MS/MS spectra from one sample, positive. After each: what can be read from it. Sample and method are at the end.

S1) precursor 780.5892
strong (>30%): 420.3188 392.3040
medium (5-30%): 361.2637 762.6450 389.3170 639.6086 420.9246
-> Best ion formula, uncertain: C45H83NO7P+. RT = 54.2 min

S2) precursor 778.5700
strong (>30%): 392.2783 [C23H38NO4+] 387.2938 [C28H37N+•]
medium (5-30%): 760.6128 637.6031 735.5528 [C43H78NO6P+•] 390.2800 [C27H36NO+] 418.2867 184.0171 393.3047
weak (<5%): 420.3323
-> Best ion formula, uncertain: C45H81NO7P+. Estimated probability 0.70. RT = 54.2 min

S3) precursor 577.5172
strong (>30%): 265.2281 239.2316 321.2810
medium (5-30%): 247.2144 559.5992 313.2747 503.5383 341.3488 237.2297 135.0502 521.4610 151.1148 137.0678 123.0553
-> Best ion formula, uncertain: C37H69O4+. This scan alone may not settle the call. Some main peaks are unassigned, so the spectrum may be mixed. RT = 54.3 min

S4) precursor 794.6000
strong (>30%): 184.0399 [C11H6NO2+] 653.6353 735.6058 [C45H84O5P+ (CHNO2 lost)]
medium (5-30%): 613.6752 406.3220 614.7390 264.2471 631.6984 389.3331 265.2501 184.9035
weak (<5%): 776.6915
-> Best ion formula, uncertain: C46H85NO7P+. This scan alone may not settle the call. Estimated probability 0.62. RT = 54.5 min

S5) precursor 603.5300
strong (>30%): 95.0855 [C7H11+] 603.5341 [precursor] 109.1010 [C8H13+] 121.1010 [C9H13+] 97.1011 [C7H13+] 135.1166 [C10H15+] 123.1166 [C9H15+] 264.2681
medium (5-30%): 236.2368 149.1322 [C11H17+] 265.2534 [C18H33O+] 111.1167 [C8H15+] 107.0854 [C8H11+] 93.0698 [C7H9+]
-> Likely formula C39H72O5 ([M+H-H2O]+, ion C39H71O4+). Likely class: Glycerolipids. Estimated probability 0.89. RT = 54.5 min

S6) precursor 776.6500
strong (>30%): 184.0012 [C3H7NO6P+] 392.2643
medium (5-30%): 185.0008 635.6276 385.2597 652.6392 758.5726 185.9960 390.2581
-> Probably PE O-39:0, C44H90NO7P, as [M+H]+. Estimated probability 0.71. RT = 54.6 min

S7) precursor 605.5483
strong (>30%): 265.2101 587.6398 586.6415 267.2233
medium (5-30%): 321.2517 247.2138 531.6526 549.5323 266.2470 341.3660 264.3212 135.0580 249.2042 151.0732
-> Best ion formula, uncertain: C39H73O4+. Some main peaks are unassigned, so the spectrum may be mixed. RT = 54.6 min

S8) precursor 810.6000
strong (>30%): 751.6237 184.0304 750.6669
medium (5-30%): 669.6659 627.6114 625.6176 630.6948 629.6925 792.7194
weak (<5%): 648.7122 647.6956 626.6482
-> Best ion formula, uncertain: C46H85NO8P+. Some main peaks are unassigned, so the spectrum may be mixed. RT = 54.8 min

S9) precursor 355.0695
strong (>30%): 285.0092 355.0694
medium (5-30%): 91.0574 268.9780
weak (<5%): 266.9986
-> Reads as siloxane background ion. Estimated probability 0.95. RT = 55.1 min

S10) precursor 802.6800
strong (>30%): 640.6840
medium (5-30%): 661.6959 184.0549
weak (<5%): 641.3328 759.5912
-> Best ion formula, uncertain: C46H92NO9+. This scan alone may not settle the call. RT = 55.1 min

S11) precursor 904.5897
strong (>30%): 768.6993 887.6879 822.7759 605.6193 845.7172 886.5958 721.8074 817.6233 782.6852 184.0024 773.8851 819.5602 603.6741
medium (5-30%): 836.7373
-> Best ion formula, uncertain: C47H87NO13P+. Some main peaks are unassigned, so the spectrum may be mixed. RT = 55.1 min

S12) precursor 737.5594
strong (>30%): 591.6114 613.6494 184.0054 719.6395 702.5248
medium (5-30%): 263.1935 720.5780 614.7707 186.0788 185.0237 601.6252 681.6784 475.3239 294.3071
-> Best ion formula, uncertain: C42H78N2O6P+. This scan alone may not settle the call. Some main peaks are unassigned, so the spectrum may be mixed. RT = 55.2 min

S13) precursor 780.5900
strong (>30%): 420.3389 392.3148 [C24H42NO3+] 389.3242
medium (5-30%): 639.6190 762.6365 361.2836 655.7013 721.5391 [C42H76NO6P+•] 656.7093 184.0311 393.3061
-> Best ion formula, uncertain: C45H83NO7P+. This scan alone may not settle the call. Estimated probability 0.52. RT = 55.3 min

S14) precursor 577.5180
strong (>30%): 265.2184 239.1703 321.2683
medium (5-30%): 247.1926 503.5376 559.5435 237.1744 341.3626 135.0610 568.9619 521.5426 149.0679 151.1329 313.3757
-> Best ion formula, uncertain: C37H69O4+. This scan alone may not settle the call. RT = 55.5 min

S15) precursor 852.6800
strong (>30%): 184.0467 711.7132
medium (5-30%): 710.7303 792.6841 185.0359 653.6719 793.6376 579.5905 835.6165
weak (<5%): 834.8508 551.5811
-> Best ion formula, uncertain: C50H95NO7P+. This scan alone may not settle the call. RT = 55.5 min

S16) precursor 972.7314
strong (>30%): 630.6696 648.6772 810.7510 [C50H100NO6+]
medium (5-30%): 632.6905 618.6788 792.7099 [C49H94NO6+] 264.2398
-> Likely formula C54H101NO13 ([M+H]+, ion C54H102NO13+). Likely class: Sphingolipids. This scan alone may not settle the call. Estimated probability 0.92. RT = 55.6 min

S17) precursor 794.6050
strong (>30%): 184.0315 653.6212 [C45H81O2+]
medium (5-30%): 434.3527 735.5892 [C44H82NO5P+•] 632.6724 613.6957 776.6385
weak (<5%): 361.2842 526.3882 [C26H57NO7P+]
-> Tentatively the lipid PC O-38:5 (C46H84NO7P, [M+H]+). Estimated probability 0.58. RT = 55.6 min

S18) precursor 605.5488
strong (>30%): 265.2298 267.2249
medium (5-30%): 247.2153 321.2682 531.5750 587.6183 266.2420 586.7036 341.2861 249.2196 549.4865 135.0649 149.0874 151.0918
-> Best ion formula, uncertain: C39H73O4+. This scan alone may not settle the call. RT = 55.6 min

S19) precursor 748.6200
strong (>30%): 184.0121
medium (5-30%): 607.6124 364.2323 385.2496 [C21H38O4P+]
weak (<5%): 184.9911
-> Best ion formula, uncertain: C42H87NO7P+. This scan alone may not settle the call. Estimated probability 0.74. RT = 55.7 min

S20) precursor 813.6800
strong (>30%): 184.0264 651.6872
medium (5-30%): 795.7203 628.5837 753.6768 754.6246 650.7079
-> Best ion formula, uncertain: C47H94N2O6P+. This scan alone may not settle the call. RT = 55.7 min

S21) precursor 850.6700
strong (>30%): 709.6833 [C49H89O2+] 184.0178
medium (5-30%): 790.6616 [C49H91O5P+•] 791.6837 577.5803 551.6052
-> Best ion formula, uncertain: C50H93NO7P+. This scan alone may not settle the call. Estimated probability 0.78. RT = 55.8 min

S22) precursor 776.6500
strong (>30%): 184.0292 [C8H9O3P+•] 392.3061 385.2684
medium (5-30%): 184.9933 591.5822 635.6329 [C42H83O3+] 758.6028 390.2834 652.6481 186.0009 387.3082 577.5705 [C42H73+] 733.5617
-> Tentatively the lipid PE O-39:0 (C44H90NO7P, [M+H]+). This scan alone may not settle the call. Estimated probability 0.65. RT = 55.8 min

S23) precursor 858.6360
strong (>30%): 474.4111 [C34H52N+]
medium (5-30%): 385.2678 840.6507 717.6650
-> Ion formula C51H89NO7P+; adduct and structure open. Likely class: Glycerophospholipids. This scan alone may not settle the call. Estimated probability 0.96. RT = 55.8 min

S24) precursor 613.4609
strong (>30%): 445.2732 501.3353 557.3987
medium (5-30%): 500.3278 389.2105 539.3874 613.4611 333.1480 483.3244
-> Mass differences fit C4H8 to 557.3987. Tentative formulas, best first: C42H61O3+ (95% of fragment height). If right, neutral C42H60O3, [M+H]+. If C42H61O3+: peaks explained: 557.3987 C38H53O3+, 539.3874 C38H51O2+, 501.3353 C34H45O3+, 483.3244 C34H43O2+, 445.2732 C30H37O3+, 389.2105 C26H29O3+, 333.1480 C22H21O3+. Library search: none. RT = 56.0 min

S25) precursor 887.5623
strong (>30%): 627.5842 282.9990
medium (5-30%): 605.5803 869.6669 828.7328 343.2847 [C20H39O4+]
weak (<5%): 341.3302
-> Likely formula C45H85O13P ([M+Na]+, ion C45H85NaO13P+). Likely class: Glycerophospholipids. This scan alone may not settle the call. Estimated probability 0.93. RT = 56.1 min

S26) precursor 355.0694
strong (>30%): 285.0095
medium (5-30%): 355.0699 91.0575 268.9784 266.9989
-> Reads as siloxane background ion. Estimated probability 0.95. RT = 56.2 min

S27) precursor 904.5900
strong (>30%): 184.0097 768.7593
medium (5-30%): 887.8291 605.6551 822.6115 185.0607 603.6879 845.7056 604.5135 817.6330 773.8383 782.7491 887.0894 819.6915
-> Best ion formula, uncertain: C47H87NO13P+. This scan alone may not settle the call. RT = 56.3 min

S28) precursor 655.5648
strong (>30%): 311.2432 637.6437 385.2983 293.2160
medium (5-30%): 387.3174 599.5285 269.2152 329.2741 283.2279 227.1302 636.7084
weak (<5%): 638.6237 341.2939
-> Ion formula C43H75O4+; adduct and structure open. This scan alone may not settle the call. Some main peaks are unassigned, so the spectrum may be mixed. RT = 56.4 min

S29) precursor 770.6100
strong (>30%): 184.0105 629.5889 [C42H77O3+] 711.6025 [C43H84O5P+ (CHNO2 lost)]
medium (5-30%): 392.3018 727.5244 752.5823
weak (<5%): 184.8801 753.6872 710.7946 628.6210 [C39H82NO4+] 504.4055 [C31H54NO4+] 627.5513
-> Best ion formula, uncertain: C44H85NO7P+. Estimated probability 0.79. RT = 56.4 min

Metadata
Sample origin: Homo sapiens
Mass spectrometer: LTQ Orbitrap Velos
Preparation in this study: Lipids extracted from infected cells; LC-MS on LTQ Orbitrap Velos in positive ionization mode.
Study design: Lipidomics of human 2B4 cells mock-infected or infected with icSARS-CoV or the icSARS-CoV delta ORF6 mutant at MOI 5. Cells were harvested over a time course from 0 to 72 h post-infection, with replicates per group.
This injection: dose: MOI 5; time: 36 h post-infection; material: cells; method: lipidomics, positive ionization, LTQ Orbitrap Velos; strain: 2B4; treatment: icSARS-CoV infection
Project: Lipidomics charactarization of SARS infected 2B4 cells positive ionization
